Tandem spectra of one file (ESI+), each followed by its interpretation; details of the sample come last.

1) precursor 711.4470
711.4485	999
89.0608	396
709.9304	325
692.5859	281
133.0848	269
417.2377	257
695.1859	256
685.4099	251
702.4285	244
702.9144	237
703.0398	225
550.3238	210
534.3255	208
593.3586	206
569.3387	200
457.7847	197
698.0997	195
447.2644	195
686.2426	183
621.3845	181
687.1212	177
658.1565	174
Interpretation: Likely multiply charged ion. Another ion of the same compound would help confirm this. Estimated probability 0.90. The spectrum may be mixed. tR 9.7 min. CE 15.

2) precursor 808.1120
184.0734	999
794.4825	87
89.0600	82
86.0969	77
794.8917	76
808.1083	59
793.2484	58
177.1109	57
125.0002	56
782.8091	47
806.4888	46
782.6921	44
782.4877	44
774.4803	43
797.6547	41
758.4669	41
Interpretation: Not annotated. The spectrum may be mixed. tR 9.8 min. CE 15.

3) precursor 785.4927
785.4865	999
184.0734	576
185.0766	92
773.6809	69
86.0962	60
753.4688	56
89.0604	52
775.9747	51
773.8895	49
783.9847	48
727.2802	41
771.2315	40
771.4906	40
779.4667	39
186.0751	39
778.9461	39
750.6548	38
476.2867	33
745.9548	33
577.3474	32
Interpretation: Not annotated. The spectrum may be mixed. tR 9.9 min. CE 15.

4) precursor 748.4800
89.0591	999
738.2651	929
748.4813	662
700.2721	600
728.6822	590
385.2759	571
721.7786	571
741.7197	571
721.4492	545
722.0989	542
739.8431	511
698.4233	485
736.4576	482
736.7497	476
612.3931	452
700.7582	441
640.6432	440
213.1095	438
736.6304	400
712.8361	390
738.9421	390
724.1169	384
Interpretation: Best ion formula, uncertain: C38H70NO13+. A better scan would help confirm this. The spectrum may be mixed. tR 10.0 min. CE 15.

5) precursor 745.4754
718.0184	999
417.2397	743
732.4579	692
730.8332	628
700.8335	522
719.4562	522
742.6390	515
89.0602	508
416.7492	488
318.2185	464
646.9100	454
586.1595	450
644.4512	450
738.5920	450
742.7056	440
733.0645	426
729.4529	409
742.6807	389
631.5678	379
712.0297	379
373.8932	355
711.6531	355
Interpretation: Composition C41H71NaO8P+; not identified further. Another ion of the same compound would help confirm this. The spectrum may be mixed. tR 11.0 min. CE 15.

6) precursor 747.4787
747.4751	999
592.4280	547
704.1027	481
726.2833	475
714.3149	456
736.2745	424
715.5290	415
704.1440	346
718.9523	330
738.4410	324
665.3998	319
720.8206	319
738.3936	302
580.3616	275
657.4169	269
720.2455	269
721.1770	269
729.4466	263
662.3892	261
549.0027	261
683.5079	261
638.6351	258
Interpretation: Best ion formula, uncertain: C42H69NO8P+. The selected precursor is its M+1 isotope peak. The spectrum may be mixed. tR 12.0 min. CE 15.

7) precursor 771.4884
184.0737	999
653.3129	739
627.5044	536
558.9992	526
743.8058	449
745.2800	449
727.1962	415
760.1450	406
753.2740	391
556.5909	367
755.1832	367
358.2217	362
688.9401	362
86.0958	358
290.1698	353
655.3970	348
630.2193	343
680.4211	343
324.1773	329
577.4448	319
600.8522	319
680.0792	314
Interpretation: Tentatively the lipid PS 34:5 (C40H68NO10P, [M+NH4]+). The spectrum may be mixed. tR 12.9 min. CE 15.

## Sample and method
Mass spectrometer: Waters SYNAPT G2-S
